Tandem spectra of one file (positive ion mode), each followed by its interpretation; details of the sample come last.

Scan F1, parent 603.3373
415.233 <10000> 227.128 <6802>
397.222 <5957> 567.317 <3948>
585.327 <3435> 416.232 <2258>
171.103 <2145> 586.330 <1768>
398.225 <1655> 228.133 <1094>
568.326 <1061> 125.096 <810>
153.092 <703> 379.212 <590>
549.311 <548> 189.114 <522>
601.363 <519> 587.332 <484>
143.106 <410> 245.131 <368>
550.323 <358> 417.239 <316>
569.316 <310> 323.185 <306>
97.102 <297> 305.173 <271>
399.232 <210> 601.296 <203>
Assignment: Neutral losses: H2O to 585.327, 2 H2O to 567.317. Best ion formula, uncertain: C30H51O12+. Eluted at 5.1 min.

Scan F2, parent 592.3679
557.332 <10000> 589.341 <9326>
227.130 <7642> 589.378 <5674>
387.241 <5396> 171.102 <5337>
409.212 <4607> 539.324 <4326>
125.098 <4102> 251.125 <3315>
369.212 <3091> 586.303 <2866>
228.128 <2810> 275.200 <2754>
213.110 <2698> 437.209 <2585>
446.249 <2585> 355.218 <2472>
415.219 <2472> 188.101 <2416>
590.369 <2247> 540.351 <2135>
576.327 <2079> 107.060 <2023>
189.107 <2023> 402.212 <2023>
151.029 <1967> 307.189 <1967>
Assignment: Neutral losses: H2O + NH3 to 557.332. Composition C29H54NO11+; not identified further. This scan alone may not settle the call. Eluted at 5.0 min.

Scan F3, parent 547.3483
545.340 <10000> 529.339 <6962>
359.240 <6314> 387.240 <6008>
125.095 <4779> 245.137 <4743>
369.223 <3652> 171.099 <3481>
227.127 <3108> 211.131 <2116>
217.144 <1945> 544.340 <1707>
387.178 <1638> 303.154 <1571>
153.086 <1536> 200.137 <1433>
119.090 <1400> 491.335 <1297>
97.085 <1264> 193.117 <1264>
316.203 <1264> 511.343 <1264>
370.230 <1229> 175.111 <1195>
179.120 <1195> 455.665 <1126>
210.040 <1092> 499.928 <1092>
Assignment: Neutral losses: H2O to 529.339. Composition C28H51O10+; not identified further. This scan alone may not settle the call. Eluted at 4.9 min.

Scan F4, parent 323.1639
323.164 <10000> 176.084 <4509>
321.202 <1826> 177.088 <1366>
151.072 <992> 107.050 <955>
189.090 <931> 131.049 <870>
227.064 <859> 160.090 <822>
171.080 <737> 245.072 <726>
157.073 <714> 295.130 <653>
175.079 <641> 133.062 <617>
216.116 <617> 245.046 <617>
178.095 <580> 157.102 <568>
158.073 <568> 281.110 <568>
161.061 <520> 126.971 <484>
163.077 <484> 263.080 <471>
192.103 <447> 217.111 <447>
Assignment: Best ion formula, uncertain: C21H23O3+. Eluted at 5.1 min.

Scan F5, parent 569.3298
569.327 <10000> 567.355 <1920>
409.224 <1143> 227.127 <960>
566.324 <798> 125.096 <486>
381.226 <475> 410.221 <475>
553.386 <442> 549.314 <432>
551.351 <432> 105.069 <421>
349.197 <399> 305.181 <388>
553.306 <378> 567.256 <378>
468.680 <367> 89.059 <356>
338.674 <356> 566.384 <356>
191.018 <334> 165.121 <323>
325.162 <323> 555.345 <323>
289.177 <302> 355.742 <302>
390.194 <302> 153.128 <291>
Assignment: Small ions: 153.128 C10H17O+, 125.096 C8H13O+, 105.069 C8H9+. Eluted at 4.9 min.

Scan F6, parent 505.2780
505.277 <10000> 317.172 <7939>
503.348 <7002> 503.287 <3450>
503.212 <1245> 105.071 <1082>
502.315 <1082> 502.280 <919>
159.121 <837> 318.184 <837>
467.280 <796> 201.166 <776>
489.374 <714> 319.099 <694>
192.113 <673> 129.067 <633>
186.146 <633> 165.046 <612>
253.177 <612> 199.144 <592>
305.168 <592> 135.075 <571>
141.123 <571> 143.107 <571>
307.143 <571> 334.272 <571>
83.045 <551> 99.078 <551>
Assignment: Best ion formula, uncertain: C28H41O8+. This scan alone may not settle the call. Eluted at 5.0 min.

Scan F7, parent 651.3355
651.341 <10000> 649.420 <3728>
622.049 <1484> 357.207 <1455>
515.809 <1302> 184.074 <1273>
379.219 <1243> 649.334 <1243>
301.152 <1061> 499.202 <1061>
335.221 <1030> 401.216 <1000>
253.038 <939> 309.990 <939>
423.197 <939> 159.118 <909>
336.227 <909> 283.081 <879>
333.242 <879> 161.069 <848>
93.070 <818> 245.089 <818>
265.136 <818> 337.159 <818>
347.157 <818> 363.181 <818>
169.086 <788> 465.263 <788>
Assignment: Small ions: 93.070 C7H9+. Eluted at 5.1 min.

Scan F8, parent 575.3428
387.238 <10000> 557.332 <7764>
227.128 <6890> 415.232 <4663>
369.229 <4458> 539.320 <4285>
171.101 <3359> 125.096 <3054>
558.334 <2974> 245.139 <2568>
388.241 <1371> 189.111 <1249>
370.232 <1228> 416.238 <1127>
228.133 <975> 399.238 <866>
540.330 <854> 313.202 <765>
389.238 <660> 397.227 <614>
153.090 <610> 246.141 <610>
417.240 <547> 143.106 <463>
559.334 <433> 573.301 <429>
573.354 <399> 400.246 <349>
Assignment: Neutral losses: H2O to 557.332. Assigned ions: 557.332 C29H49O10+, 387.238 C20H35O7+. Best ion formula, uncertain: C29H51O11+. Eluted at 5.0 min.

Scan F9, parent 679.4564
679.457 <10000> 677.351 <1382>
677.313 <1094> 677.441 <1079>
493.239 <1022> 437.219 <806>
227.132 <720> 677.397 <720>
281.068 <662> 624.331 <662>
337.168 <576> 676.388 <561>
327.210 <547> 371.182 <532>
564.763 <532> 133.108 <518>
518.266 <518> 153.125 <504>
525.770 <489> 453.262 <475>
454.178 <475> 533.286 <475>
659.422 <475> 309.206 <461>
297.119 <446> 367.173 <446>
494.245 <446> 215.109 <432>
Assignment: Best ion formula, uncertain: C33H68NaO12+. Another ion of the same compound would help confirm this. Eluted at 5.1 min.

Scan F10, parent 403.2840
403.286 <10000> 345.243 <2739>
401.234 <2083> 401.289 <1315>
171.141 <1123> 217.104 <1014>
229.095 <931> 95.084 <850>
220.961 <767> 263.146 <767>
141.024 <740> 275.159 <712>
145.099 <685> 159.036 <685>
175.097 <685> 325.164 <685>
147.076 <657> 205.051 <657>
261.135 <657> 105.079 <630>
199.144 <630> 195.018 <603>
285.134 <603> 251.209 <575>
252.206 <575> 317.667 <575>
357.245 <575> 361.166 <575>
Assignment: Best ion formula, uncertain: C25H39O4+. Eluted at 4.9 min.

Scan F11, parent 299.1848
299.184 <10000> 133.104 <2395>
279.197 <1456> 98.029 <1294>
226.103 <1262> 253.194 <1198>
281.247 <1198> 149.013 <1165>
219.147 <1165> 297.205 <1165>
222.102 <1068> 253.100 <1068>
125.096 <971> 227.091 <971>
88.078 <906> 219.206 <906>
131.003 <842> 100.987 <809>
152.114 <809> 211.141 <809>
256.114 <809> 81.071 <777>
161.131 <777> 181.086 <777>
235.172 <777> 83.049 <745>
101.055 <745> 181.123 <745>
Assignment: Best ion formula, uncertain: C16H27O5+. Much of the strong signal is not assigned to this ion. Eluted at 5.1 min.

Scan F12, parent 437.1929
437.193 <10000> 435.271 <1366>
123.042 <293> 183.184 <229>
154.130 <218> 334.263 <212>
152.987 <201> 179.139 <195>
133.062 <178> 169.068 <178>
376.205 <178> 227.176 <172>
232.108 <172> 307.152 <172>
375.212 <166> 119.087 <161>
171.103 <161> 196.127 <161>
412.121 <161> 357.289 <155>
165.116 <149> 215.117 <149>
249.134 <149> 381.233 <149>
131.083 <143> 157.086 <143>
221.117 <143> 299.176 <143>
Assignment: Assigned ions: 307.152 C15H24NaO5+, 133.062 C7H10NaO+, 123.042 C5H8NaO2+, 119.087 C9H11+. Best ion formula, uncertain: C24H30NaO6+. Eluted at 5.0 min.

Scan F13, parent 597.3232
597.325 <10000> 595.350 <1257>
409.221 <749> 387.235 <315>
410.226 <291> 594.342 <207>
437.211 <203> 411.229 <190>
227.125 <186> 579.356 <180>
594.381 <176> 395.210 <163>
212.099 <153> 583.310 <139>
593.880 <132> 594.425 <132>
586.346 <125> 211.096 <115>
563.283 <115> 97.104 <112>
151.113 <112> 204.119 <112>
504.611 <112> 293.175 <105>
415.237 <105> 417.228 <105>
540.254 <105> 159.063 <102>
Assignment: Composition C29H50NaO11+; not identified further. This scan alone may not settle the call. Eluted at 5.0 min.

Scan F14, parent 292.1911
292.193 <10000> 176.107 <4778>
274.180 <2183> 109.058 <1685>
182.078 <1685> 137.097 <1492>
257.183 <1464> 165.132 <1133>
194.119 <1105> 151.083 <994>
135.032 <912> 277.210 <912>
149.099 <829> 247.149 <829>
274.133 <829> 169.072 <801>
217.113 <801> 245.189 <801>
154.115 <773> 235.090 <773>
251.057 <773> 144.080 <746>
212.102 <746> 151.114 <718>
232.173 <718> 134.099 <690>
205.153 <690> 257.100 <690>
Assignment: Neutral losses: H2O to 274.180. Small ions: 144.080 C10H10N+, 137.097 C9H13O+. Eluted at 5.0 min.

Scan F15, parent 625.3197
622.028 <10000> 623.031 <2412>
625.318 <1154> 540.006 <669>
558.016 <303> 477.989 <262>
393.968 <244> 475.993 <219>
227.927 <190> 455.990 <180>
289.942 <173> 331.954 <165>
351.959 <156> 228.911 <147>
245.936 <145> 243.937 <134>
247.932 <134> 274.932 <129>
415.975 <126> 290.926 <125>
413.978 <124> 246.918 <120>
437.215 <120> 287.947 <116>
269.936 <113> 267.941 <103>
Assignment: Best ion formula, uncertain: C30H50NaO12+. Another ion of the same compound would help confirm this. Much of the strong signal is not assigned to this ion. Eluted at 5.1 min.

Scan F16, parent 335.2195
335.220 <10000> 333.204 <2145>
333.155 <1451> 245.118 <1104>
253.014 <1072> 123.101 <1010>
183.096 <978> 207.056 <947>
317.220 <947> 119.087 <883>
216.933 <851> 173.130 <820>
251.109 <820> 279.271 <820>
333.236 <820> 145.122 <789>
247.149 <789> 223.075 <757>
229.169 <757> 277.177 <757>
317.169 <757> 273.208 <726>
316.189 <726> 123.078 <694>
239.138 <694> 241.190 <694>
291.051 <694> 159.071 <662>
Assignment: Best ion formula, uncertain: C18H32NaO4+. Eluted at 5.1 min.

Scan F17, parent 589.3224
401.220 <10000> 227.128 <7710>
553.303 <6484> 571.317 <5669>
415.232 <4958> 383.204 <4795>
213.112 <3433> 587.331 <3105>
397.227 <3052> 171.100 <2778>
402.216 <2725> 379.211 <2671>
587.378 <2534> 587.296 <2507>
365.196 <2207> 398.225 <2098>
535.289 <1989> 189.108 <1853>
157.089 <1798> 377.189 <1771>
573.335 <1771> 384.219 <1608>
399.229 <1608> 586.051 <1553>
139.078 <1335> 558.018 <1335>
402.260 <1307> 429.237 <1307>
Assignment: Neutral losses: 2 H2O to 553.303. Composition C29H49O12+; not identified further. This scan alone may not settle the call. Eluted at 4.9 min.

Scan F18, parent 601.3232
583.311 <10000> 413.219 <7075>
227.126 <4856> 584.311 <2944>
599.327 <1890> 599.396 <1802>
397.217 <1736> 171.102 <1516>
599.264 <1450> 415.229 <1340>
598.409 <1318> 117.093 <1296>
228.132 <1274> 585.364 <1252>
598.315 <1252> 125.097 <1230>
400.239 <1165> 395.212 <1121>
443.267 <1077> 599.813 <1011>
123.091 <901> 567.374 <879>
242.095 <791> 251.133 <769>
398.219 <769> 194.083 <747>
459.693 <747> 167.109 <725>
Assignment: Neutral losses: H2O to 583.311. Composition C30H49O12+; not identified further. This scan alone may not settle the call. Eluted at 4.9 min.

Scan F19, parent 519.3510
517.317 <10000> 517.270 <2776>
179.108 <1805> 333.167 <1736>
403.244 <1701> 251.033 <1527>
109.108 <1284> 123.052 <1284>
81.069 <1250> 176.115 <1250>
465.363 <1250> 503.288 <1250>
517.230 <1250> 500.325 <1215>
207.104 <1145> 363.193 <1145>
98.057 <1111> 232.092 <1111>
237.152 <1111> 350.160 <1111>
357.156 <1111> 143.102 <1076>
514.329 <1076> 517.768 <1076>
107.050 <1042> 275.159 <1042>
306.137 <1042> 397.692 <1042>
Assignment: Best ion formula, uncertain: C27H51O9+. This scan alone may not settle the call. Eluted at 5.0 min.
